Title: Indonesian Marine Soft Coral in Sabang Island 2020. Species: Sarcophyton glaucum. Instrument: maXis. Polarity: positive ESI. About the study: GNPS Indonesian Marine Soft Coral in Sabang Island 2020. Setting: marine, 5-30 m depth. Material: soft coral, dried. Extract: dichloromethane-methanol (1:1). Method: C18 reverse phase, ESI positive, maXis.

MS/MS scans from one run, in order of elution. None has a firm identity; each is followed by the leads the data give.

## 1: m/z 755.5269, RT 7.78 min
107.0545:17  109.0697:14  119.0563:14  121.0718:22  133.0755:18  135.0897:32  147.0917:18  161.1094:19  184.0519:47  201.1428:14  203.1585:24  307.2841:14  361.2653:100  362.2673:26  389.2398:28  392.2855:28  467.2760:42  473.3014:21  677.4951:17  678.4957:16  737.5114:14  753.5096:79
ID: Small ions: 147.0917 C9H11N2+, 133.0755 C8H9N2+.

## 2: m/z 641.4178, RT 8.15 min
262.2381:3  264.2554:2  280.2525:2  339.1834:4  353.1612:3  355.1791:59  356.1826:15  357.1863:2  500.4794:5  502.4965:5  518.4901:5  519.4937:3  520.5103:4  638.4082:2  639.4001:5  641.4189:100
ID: Tentative formulas, best first: C37H57N2O7+ (53% of fragment height).

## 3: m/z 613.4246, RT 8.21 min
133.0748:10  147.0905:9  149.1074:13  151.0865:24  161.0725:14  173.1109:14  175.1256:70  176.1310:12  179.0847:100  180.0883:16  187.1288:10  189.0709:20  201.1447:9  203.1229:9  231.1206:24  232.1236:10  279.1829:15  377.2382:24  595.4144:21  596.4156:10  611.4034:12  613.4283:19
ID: Mass differences fit H2O to 595.4144. Small ions: 151.0865 C8H11N2O+, 149.1074 C9H13N2+.

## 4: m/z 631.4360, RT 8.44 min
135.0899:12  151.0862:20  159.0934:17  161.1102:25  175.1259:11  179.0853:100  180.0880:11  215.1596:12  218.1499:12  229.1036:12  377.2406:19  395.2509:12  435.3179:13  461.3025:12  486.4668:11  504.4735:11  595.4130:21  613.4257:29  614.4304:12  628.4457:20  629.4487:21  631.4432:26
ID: Mass differences fit H2O to 613.4257, 2 H2O to 595.4130. Small ions: 151.0862 C8H11N2O+.

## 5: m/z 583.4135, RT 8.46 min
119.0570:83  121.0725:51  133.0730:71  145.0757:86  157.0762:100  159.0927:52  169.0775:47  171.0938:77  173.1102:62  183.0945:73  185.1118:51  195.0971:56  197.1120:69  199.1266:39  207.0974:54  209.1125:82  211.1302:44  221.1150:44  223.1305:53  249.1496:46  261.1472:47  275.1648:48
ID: Small ions: 157.0762 C10H9N2+, 145.0757 C9H9N2+.

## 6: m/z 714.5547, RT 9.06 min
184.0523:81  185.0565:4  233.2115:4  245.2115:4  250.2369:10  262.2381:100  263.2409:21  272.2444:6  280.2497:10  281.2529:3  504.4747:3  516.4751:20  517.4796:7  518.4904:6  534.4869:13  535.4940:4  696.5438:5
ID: Probably HexCer 34:2;O3, C40H75NO9, as [M+H]+.
Peaks:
184.0523 C12H8O2+•
262.2381 C14H32NO3+
534.4869 C34H64NO3+

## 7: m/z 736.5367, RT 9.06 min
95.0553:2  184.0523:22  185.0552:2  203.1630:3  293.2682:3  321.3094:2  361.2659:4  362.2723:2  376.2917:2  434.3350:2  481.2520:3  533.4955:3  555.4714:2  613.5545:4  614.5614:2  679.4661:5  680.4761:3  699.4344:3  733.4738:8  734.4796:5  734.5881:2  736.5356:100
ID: Best ion formula, uncertain: C40H75NNaO9+. Another ion of the same compound would help confirm this.

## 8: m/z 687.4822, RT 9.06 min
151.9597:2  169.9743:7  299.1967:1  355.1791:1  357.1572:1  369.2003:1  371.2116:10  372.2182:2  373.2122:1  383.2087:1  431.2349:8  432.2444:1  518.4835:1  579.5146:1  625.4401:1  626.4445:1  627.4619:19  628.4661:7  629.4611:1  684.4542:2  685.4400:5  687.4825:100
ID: Best ion formula, uncertain: C39H68NaO8+.

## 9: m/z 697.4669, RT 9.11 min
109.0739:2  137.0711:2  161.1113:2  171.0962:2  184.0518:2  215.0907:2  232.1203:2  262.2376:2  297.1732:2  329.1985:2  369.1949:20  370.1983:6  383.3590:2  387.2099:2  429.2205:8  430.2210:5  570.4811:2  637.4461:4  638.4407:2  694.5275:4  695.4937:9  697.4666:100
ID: Mass differences fit C2H4O2 to 637.4461. Small ions: 137.0711 C7H9N2O+.

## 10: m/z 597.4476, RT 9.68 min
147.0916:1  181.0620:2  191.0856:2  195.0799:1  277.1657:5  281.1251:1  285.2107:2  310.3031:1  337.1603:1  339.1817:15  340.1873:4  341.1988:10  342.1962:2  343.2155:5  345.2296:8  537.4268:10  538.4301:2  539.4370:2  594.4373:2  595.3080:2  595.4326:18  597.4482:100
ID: Mass differences fit C2H4O2 to 537.4268. Small ions: 147.0916 C9H11N2+.

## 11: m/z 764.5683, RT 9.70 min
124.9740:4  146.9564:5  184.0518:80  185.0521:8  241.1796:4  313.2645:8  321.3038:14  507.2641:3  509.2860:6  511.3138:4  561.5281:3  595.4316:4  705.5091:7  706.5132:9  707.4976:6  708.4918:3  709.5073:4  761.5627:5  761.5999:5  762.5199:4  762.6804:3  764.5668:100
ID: Probably HexCer 36:2;O3, C42H79NO9, as [M+Na]+. Another ion of the same compound would help confirm this.
Peaks:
184.0518 C12H8O2+•
241.1796 C14H25O3+
764.5668 C42H79NNaO9+ (precursor)

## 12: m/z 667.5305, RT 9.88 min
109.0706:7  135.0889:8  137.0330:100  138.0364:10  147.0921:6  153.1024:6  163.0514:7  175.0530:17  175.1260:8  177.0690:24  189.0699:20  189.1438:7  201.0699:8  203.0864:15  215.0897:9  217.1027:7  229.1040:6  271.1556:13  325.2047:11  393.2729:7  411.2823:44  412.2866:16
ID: Small ions: 153.1024 C8H13N2O+, 147.0921 C9H11N2+.

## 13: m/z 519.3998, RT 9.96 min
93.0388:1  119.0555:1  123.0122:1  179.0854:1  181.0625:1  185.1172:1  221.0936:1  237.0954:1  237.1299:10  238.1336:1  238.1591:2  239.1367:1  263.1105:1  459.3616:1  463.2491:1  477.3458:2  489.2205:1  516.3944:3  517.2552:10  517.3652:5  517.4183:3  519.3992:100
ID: Not annotated.

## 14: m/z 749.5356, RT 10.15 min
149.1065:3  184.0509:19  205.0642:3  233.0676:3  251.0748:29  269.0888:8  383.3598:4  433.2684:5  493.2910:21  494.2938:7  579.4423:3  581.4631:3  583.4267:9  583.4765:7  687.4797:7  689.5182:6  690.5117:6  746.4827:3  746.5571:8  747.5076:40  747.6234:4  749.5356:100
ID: Unknown.

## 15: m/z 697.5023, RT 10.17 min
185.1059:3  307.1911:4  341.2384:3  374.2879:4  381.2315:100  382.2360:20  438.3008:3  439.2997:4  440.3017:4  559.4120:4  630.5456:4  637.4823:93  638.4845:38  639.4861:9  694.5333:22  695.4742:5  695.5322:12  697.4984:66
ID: Best ion formula, uncertain: C41H70NaO7+.

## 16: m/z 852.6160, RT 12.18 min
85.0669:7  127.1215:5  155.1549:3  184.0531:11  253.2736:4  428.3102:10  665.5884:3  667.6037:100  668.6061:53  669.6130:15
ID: Best ion formula, uncertain: C48H87NO9P+.
Peaks:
667.6037 C45H79O3+

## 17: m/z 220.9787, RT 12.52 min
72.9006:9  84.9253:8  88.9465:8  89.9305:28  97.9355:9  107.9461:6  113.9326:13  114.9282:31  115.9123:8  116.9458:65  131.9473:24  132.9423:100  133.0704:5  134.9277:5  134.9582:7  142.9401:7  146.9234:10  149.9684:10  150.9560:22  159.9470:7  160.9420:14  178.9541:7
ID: Reads as inorganic or metal-containing ion.
